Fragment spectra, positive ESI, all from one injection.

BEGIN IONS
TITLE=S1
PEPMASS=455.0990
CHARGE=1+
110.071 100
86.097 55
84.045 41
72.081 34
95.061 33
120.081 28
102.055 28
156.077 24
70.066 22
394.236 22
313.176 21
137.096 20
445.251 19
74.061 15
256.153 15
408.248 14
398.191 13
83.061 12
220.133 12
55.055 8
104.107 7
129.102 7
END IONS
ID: Small ions: 120.081 C8H10N+, 104.107 C5H14NO+, 102.055 C4H8NO2+, 95.061 C5H7N2+, 86.097 C5H12N+, 84.045 C4H6NO+, 83.061 C4H7N2+, 74.061 C3H8NO+, 72.081 C4H10N+, 70.066 C4H8N+, 55.055 C4H7+. Often a marker: 120.081 (phenylalanine immonium), 86.097 (leucine or isoleucine immonium), 84.045 (glutamate or glutamine fragment); isomers are possible. Formula: undetermined. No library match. Elutes at 3.3 min.

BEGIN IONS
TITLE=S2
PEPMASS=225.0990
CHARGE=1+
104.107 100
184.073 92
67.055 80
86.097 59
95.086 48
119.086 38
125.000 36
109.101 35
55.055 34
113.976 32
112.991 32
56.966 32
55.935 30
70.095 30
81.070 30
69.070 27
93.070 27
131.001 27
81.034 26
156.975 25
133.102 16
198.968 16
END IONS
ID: Small ions: 133.102 C10H13+, 119.086 C9H11+, 109.101 C8H13+, 104.107 C5H14NO+, 95.086 C7H11+, 93.070 C7H9+, 86.097 C5H12N+, 81.070 C6H9+, 69.070 C5H9+, 67.055 C5H7+, 55.055 C4H7+. Often a marker: 104.107 (choline); isomers are possible. Formula: undetermined. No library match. Elutes at 3.3 min.

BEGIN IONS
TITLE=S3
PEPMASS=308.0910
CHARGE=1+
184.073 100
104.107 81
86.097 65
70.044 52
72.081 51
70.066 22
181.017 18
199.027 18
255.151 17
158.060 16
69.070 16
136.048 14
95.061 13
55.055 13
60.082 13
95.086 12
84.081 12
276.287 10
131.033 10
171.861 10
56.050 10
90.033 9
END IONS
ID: Formula candidates: C18H14NO4+ (74% of fragment height). Under C18H14NO4+: peaks explained: 158.060 C10H8NO+, 131.033 C5H7O4+, 90.033 C6H4N+, 56.050 C3H6N+, 55.055 C4H7+. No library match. Elutes at 3.3 min.

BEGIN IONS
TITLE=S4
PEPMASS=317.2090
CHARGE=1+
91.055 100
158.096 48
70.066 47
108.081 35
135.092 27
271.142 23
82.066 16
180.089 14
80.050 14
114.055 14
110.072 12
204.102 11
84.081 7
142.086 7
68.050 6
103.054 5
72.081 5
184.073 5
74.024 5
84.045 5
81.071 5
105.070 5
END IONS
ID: Small ions: 108.081 C7H10N+, 103.054 C8H7+, 91.055 C7H7+, 84.081 C5H10N+, 84.045 C4H6NO+, 82.066 C5H8N+, 80.050 C5H6N+, 74.024 C2H4NO2+, 72.081 C4H10N+, 70.066 C4H8N+, 68.050 C4H6N+. Often a marker: 91.055 (benzyl or tropylium), 70.066 (proline immonium); isomers are possible. Formula: undetermined. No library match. Elutes at 3.3 min.

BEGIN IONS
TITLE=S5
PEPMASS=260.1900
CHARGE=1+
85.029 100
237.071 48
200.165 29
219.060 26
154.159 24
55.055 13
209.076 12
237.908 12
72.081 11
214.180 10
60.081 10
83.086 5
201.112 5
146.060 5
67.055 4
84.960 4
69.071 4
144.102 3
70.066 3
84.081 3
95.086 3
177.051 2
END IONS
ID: Small ions: 154.159 C10H20N+, 83.086 C6H11+, 72.081 C4H10N+, 60.081 C3H10N+, 55.055 C4H7+. Formula: undetermined. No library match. Elutes at 3.3 min.

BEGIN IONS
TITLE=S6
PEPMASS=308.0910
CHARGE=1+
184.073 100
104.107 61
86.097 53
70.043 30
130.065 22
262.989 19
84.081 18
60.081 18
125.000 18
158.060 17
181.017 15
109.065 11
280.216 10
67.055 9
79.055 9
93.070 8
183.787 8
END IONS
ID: Formula candidates: C18H14NO4+ (75% of fragment height); C10H18N3O6S+ (80% of fragment height). Under C18H14NO4+: fragment formulas: 158.060 C10H8NO+, 130.065 C9H8N+, 79.055 C6H7+, 67.055 C5H7+. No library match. Elutes at 3.3 min.

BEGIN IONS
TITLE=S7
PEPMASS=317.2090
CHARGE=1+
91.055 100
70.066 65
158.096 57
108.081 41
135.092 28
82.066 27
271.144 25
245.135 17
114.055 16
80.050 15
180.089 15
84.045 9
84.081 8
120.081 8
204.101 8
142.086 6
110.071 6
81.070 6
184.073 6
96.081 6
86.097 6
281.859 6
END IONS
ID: Small ions: 108.081 C7H10N+, 96.081 C6H10N+, 91.055 C7H7+, 86.097 C5H12N+, 84.081 C5H10N+, 84.045 C4H6NO+, 82.066 C5H8N+, 81.070 C6H9+, 80.050 C5H6N+, 70.066 C4H8N+. Often a marker: 91.055 (benzyl or tropylium), 70.066 (proline immonium); isomers are possible. Formula: undetermined. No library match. Elutes at 3.3 min.

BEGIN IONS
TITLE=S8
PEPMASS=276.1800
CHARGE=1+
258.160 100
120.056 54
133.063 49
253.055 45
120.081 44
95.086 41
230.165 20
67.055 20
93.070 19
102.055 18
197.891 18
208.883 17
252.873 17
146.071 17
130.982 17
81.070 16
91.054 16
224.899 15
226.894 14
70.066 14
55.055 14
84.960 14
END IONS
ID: Small ions: 102.055 C4H8NO2+, 95.086 C7H11+, 91.054 C7H7+, 81.070 C6H9+, 70.066 C4H8N+, 67.055 C5H7+, 55.055 C4H7+. Often a marker: 91.054 (benzyl or tropylium); isomers are possible. Formula: undetermined. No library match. Elutes at 3.3 min.

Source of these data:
Source: Papio
Instrument: Q Exactive
Preparation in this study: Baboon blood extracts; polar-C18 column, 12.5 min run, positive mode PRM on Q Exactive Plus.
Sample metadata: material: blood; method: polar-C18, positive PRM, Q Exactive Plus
Dataset: Massive UTEP BB Pos PRM 04192019
Accession: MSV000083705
